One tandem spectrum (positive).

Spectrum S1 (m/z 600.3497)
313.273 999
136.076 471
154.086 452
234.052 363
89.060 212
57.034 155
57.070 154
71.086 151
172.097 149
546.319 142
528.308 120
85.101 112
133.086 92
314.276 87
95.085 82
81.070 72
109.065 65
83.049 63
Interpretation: Neutral losses: 3 H2O to 546.319. By mass alone: 172.097 C8H14NO3+, 154.086 C8H12NO2+, 136.076 C8H10NO+, 109.065 C7H9O+, 95.085 C7H11+, 89.060 C4H9O2+, 85.101 C6H13+, 83.049 C5H7O+, 81.070 C6H9+, 71.086 C5H11+, 57.070 C4H9+, 57.034 C3H5O+. Tentative formulas, best first: C27H55NO11P+, score 0.36; C32H51NNaO8+, score 0.11. Retention 370 s.

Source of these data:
Source: Homo sapiens
Acquired on: Q Exactive
Study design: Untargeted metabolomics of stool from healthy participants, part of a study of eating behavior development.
Method: C18 RP-UHPLC, Q Exactive, positive mode
Material: stool
Clinical group: healthy
Extract: ethanol-water (9:1)
Study: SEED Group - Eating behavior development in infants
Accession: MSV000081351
